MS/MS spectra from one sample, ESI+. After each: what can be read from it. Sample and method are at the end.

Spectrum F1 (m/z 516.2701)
(136.076,0.102)[C8H10NO+] (147.044,0.631)[C9H7O2+] (282.112,0.265)[C17H16NO3+] (300.123,0.078)[C17H18NO4+] (310.107,0.165)[C18H16NO4+] (341.186,0.154)[C20H25N2O3+] (439.186,0.092)[C24H27N2O6+ (C3H11NO lost)] (457.196,0.439)[C24H29N2O7+ (C3H9N lost)] (458.200,0.063) (516.270,1.000)[C27H38N3O7+ precursor]
Best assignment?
Likely formula C27H37N3O7 ([M+H]+, ion C27H38N3O7+). Retention time: 136 s.

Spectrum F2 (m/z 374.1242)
(151.039,0.071)[C8H7O3+] (152.071,0.122)[C8H10NO2+] (166.036,0.033)[C5H4N5O2+] (207.080,0.478)[C15H11O+] (208.089,0.100)[C15H12O+•] (209.096,0.702)[C15H13O+] (210.099,0.060) (219.134,0.041) (332.110,0.031) (374.125,1.000)[C20H16N5O3+ precursor]
Annotation?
Tentative composition C20H16N5O3+. Another ion of the same compound would help confirm this. Retention time: 137 s.

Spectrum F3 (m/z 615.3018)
(136.076,0.132)[C8H10NO+] (147.044,0.328)[C9H7O2+] (212.092,0.169)[C10H14NO4+] (229.118,0.365)[C10H17N2O4+] (282.112,0.232)[C17H16NO3+] (300.123,0.161)[C17H18NO4+] (310.107,0.213)[C18H16NO4+] (341.186,0.208)[C20H25N2O3+] (556.228,0.180)[C28H34N3O9+ (C3H9N lost)] (615.302,1.000)[C31H43N4O9+ precursor]
Which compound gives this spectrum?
Tentative composition C31H43N4O9+. Retention time: 138 s.

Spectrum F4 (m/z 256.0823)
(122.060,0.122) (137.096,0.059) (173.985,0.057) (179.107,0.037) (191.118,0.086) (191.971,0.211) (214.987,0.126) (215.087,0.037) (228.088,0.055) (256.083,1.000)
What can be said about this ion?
Tentative composition C11H14NO6+. The call may need more than this one scan. Retention time: 138 s.

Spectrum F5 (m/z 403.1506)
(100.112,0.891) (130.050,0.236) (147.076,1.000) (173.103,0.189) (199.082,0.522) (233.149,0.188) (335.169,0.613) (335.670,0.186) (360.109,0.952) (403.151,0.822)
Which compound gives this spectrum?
Fragments with one fitting formula: 173.103 C6H13N4O2+, 147.076 C5H11N2O3+, 130.050 C5H8NO3+, 100.112 C6H14N+. Retention time: 138 s.

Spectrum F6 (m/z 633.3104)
(147.044,0.147)[C9H7O2+] (212.092,0.097)[C10H14NO4+] (229.118,0.168)[C10H17N2O4+] (282.112,0.104)[C17H16NO3+] (310.107,0.113)[C18H16NO4+] (341.186,0.122)[C20H25N2O3+] (446.193,0.101)[C22H28N3O7+] (556.229,0.141)[C28H34N3O9+ (C3H11NO lost)] (615.302,1.000)[C31H43N4O9+ (H2O lost)] (616.305,0.229)
Which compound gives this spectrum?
Tentative composition C31H45N4O10+. Retention time: 138 s.

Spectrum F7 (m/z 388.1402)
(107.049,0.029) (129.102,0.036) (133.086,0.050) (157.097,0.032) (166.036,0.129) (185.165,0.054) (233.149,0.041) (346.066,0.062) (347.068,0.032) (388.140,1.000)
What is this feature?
Fragments with one fitting formula: 129.102 C6H13N2O+. Retention time: 139 s.

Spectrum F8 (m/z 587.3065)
(145.061,0.161)[C5H9N2O3+] (147.044,0.259)[C9H7O2+] (184.097,0.218)[C9H14NO3+] (201.123,0.473)[C9H17N2O3+] (282.112,0.172)[C17H16NO3+] (300.123,0.167)[C17H18NO4+] (310.107,0.169)[C18H16NO4+] (341.186,0.287)[C20H25N2O3+] (528.233,0.194)[C27H34N3O8+ (C3H9N lost)] (587.307,1.000)[C30H43N4O8+ precursor]
What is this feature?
Composition C30H43N4O8+; not identified further. Retention time: 139 s.
Structure candidates for C30H43N4O8 [M]+, most likely first: 0.30 Tyrobetaine, CC(NC(=O)C(NC(=O)C(Cc1ccc(O)cc1)NC(=O)C(Cc1ccc(O)cc1)[N+](C)(C)C)C(O)C(C)C)C(=O)O; 0.70 other

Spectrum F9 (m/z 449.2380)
(110.071,0.044)[C5H8N3+] (154.086,0.061)[C8H12NO2+] (156.077,0.148)[C6H10N3O2+] (217.122,0.021)[C14H17O2+] (259.133,0.059)[C16H19O3+] (276.160,0.021)[C16H22NO3+] (277.143,0.035)[C16H21O4+] (294.170,0.027)[C16H24NO4+] (403.234,0.098)[C21H31N4O4+ (CH2O2 lost)] (449.239,1.000)[C22H33N4O6+ precursor]
Identity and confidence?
Tentative composition C22H33N4O6+. Retention time: 141 s.

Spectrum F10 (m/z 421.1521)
(136.076,0.050)[C8H10NO+] (141.010,0.066)[C7H6ClO+] (155.026,0.052)[C8H8ClO+] (162.055,0.125)[C9H8NO2+] (208.060,0.143)[C10H10NO4+] (222.076,0.176)[C11H12NO4+] (288.079,0.048)[C16H15ClNO2+] (334.084,0.217)[C17H17ClNO4+ (C4H9NO lost)] (362.079,0.145)[C18H17ClNO5+ (C3H9N lost)] (421.152,1.000)[C21H26ClN2O5+ precursor]
Annotation?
Likely formula C21H25ClN2O5 ([M+H]+, ion C21H26ClN2O5+). Retention time: 142 s.

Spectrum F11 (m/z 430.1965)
(122.060,0.034) (141.102,0.107)[C7H13N2O+] (162.055,0.075)[C9H8NO2+] (187.108,0.106)[C8H15N2O3+] (199.075,1.000)[C13H11O2+] (200.079,0.083) (226.086,0.042)[C14H12NO2+] (254.081,0.549)[C15H12NO3+] (255.084,0.051) (339.170,0.030)
Best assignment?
Tentative composition C22H28N3O6+. This scan alone may not settle the call. Retention time: 143 s.

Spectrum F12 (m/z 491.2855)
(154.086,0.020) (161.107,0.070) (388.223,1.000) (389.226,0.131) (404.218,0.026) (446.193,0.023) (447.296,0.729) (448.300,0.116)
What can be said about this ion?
Losses from the precursor: CO2 to 447.296. Fragments with one fitting formula: 161.107 C10H13N2+. Retention time: 144 s.

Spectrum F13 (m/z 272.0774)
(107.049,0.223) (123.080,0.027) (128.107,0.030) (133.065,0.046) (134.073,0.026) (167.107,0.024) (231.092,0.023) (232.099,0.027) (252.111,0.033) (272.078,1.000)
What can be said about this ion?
Fragments with one fitting formula: 107.049 C7H7O+. Tentative formulas, best first: C12H18NO2S2+ (score 0.13, explains 60%); C11H14NO7+ (score 0.09, explains 47%). Retention time: 148 s.

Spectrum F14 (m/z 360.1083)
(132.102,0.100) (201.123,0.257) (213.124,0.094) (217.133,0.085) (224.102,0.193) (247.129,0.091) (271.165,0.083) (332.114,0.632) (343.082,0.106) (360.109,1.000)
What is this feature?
Losses from the precursor: NH3 to 343.082, CO to 332.114. Fragments with one fitting formula: 132.102 C6H14NO2+. Retention time: 148 s.

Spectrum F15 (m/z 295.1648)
(120.081,1.000)[C8H10N+ (*C(N)Cc1ccccc1)] (121.084,0.044) (130.086,0.076)[C6H12NO2+] (176.092,0.028) (210.081,0.034) (249.160,0.022) (295.165,0.236)[C15H23N2O4+ precursor]
What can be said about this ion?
[M+H]+ of C15H22N2O4, probably CC(C)C(NC(=O)C(O)C(N)Cc1ccccc1)C(=O)O. Class: Peptidomimetics. Retention time: 149 s.
Structure candidates for C15H22N2O4 [M+H]+, most likely first: 0.72 CC(C)C(NC(=O)C(O)C(N)Cc1ccccc1)C(=O)O; 0.28 other

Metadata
Sample origin: Streptomyces sp.
Mass spectrometer: Q Exactive
Time: 14 days
Method: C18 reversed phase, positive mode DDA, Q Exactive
Extract: methanol
Medium: ISP-2 agar
Material: culture extract
Project: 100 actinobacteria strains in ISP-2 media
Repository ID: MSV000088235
